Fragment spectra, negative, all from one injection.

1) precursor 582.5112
237.222; 23 [C16H29O-] / 250.012; 7 / 273.901; 8 / 280.265; 24 [C18H34NO-] / 290.318; 7 / 301.805; 19 / 316.004; 7 / 407.662; 6 / 411.255; 6 / 498.812; 6 / 536.504; 100 [C34H66NO3- loss of CH2O2]
Call: Ion formula C35H68NO5-; adduct and structure open. Likely class: Sphingolipids. This scan alone may not settle the call. Estimated probability 0.98. Eluted at 6.0 min. Energy setting: 40.

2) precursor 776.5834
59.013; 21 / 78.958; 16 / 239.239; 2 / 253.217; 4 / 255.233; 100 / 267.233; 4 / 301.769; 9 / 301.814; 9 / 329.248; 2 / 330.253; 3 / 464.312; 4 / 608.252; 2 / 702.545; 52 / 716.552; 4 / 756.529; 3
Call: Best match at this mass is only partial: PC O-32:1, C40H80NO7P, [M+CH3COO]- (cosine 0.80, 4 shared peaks). Eluted at 6.1 min. Energy setting: 40.

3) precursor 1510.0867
138.786; 2 / 140.011; 7 [C2H7NO4P-] / 152.669; 2 / 192.429; 3 / 192.862; 3 / 196.038; 3 / 252.479; 2 / 253.215; 2 / 259.244; 3 / 281.249; 59 [C18H33O2-] / 283.264; 46 [C18H35O2-] / 301.798; 9 / 303.233; 66 [C20H31O2-] / 480.310; 4 / 742.539; 39 / 766.380; 3 / 766.540; 100 / 792.560; 3
Call: Tentative composition C84H155N2O16P2-. This ion alone may not settle the call. Estimated probability 0.75. Eluted at 6.2 min. Energy setting: 40.

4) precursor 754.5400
67.989; 6 / 78.958; 28 / 146.077; 6 / 249.880; 5 / 269.250; 13 / 281.250; 51 / 283.265; 40 / 291.233; 100 [C19H31O2-] / 305.248; 39 [C20H33O2-] / 480.310; 8 [C23H47NO7P-] / 754.547; 24
Call: Likely formula C42H78NO8P ([M-H]-, ion C42H77NO8P-). This scan alone may not settle the call. Estimated probability 0.90. Eluted at 6.2 min. Energy setting: 40.

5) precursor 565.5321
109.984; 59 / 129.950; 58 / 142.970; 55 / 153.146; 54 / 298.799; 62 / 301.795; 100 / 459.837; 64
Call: Reads as inorganic or metal-containing ion. Estimated probability 0.65. Eluted at 6.6 min. Energy setting: 40.

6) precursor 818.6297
78.958; 15 / 168.043; 3 / 255.232; 4 / 281.248; 100 [C18H33O2-] / 309.280; 19 [C20H37O2-] / 494.365; 6 / 758.608; 59 [C43H85NO7P- loss of C2H4O2]
Call: A weak lead: PC O-36:1, C44H88NO7P, [M+HCOO]-. Estimated probability 0.61. Eluted at 6.9 min. Energy setting: 40.

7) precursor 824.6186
59.012; 28 / 61.987; 20 / 71.013; 12 [C3H3O2-] / 78.958; 18 [O3P-] / 89.023; 13 [C3H5O3-] / 101.023; 15 [C4H5O3-] / 119.034; 9 [C4H7O4-] / 253.218; 34 / 279.232; 12 [C18H31O2-] / 281.248; 100 [C18H33O2-] / 301.768; 14 / 301.808; 19 / 363.328; 61 / 391.360; 11 / 644.602; 13 / 824.628; 24
Call: Tentative composition C47H87NO8P-. Likely class: Glycerophospholipids. This scan alone may not settle the call. Estimated probability 0.77. Eluted at 7.5 min. Energy setting: 40.

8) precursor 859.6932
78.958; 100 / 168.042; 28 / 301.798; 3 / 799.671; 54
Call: Ion formula C48H96N2O8P-; adduct and structure open. Eluted at 7.8 min. Energy setting: 40.

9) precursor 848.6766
86.019; 21 / 194.123; 16 / 255.233; 100 [C16H31O2-] / 301.767; 27 / 301.808; 81 / 304.265; 19 / 339.326; 48 [C22H43O2-] / 367.720; 18 / 384.880; 23 / 544.572; 23 / 788.654; 56 [C45H91NO7P- loss of C2H4O2]
Call: Tentative composition C47H95NO9P-. Estimated probability 0.63. Eluted at 8.2 min. Energy setting: 40.

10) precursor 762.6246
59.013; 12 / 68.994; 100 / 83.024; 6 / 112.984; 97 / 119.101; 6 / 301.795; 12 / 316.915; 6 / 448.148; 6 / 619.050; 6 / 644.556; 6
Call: Tentative composition C44H85NNaO7-. This ion alone may not settle the call. Eluted at 8.7 min. Energy setting: 40.

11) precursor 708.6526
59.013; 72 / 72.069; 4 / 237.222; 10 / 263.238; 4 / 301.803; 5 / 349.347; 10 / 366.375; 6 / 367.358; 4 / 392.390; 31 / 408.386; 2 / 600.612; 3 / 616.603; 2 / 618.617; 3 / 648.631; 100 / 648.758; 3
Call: Ion formula C44H86NO5-; adduct and structure open. Eluted at 8.7 min. Energy setting: 40.

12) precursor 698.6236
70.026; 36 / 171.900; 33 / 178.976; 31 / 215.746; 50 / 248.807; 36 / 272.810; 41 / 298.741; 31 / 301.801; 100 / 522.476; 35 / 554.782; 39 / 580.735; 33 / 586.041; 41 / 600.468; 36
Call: Reads as inorganic or metal-containing ion. Estimated probability 0.65. Eluted at 9.0 min. Energy setting: 40.

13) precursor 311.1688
183.011; 40 [C8H7O3S-] / 184.019; 3 / 195.113; 2 / 197.027; 2 [C9H9O3S-] / 293.210; 2 / 301.792; 17 / 311.169; 100 [C17H27O3S- precursor]
Call: Likely formula C17H28O3S ([M-H]-, ion C17H27O3S-). Likely class: Benzene and substituted derivatives. This scan alone may not settle the call. Estimated probability 0.88. Eluted at 9.4 min. Energy setting: 40.
Structure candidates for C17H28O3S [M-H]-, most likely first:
  4-undecylbenzenesulfonic acid, CCCCCCCCCCCc1ccc(S(=O)(=O)O)cc1: 0.43
  4-undecan-3-ylbenzenesulfonic acid, CCCCCCCCC(CC)c1ccc(S(=O)(=O)O)cc1: 0.03
  something else: 0.54

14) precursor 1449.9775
134.984; 1 / 152.995; 19 [C3H6O5P-] / 161.106; 3 / 161.123; 2 / 214.951; 2 / 253.217; 26 [C16H29O2-] / 254.944; 4 / 281.249; 53 [C18H33O2-] / 310.971; 1 / 417.241; 2 / 829.444; 4 / 857.474; 4 / 1449.978; 100 [C81H143O17P2- precursor]
Call: Tentative composition C81H143O17P2-. Estimated probability 0.65. Eluted at 9.5 min. Energy setting: 40.

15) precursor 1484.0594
152.995; 43 [C3H6O5P-] / 253.217; 9 [C16H29O2-] / 281.249; 100 [C18H33O2-] / 301.797; 9 / 309.280; 30 [C20H37O2-] / 337.312; 8 [C22H41O2-] / 417.242; 13 [C28H33O3-] / 699.499; 21 / 727.528; 23 / 1484.063; 89 [C83H153O17P2- precursor]
Call: Likely formula C83H154O17P2 ([M-H]-, ion C83H153O17P2-). Estimated probability 0.71. Eluted at 10.2 min. Energy setting: 40.

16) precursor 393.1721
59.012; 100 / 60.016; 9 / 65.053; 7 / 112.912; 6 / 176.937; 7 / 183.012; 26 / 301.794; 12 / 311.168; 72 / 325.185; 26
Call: Tentative composition C19H30NaO5S-. This ion alone may not settle the call. The spectrum may be mixed. Eluted at 10.6 min. Energy setting: 40.

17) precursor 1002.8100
69.935; 4 / 151.947; 4 / 216.760; 4 / 301.781; 8 / 587.920; 5 / 712.673; 6 [C44H91NO3P-] / 924.777; 6 [C55H107NO7P- loss of C2H6O3] / 942.788; 100 [C55H109NO8P- loss of C2H4O2]
Call: A weak lead: PE 50:0, C55H110NO8P, [M+CH3COO]-. This scan alone may not settle the call. Estimated probability 0.66. Eluted at 12.1 min. Energy setting: 40.

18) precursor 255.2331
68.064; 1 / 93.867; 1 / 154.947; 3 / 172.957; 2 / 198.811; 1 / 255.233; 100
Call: Tentative composition C16H31O2-. Eluted at 13.2 min. Energy setting: 40.

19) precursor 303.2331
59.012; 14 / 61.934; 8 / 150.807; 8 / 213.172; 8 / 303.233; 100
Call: Ion formula C20H31O2-; adduct and structure open. This scan alone may not settle the call. Eluted at 15.0 min. Energy setting: 40.

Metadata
Source: Homo sapiens
Instrument: Thermo Q Exactive HF hybrid Orbitrap
Run details: time: 4 days; treatment: mock infection (DMEM only); strain: A549; material: A549 cells
Study: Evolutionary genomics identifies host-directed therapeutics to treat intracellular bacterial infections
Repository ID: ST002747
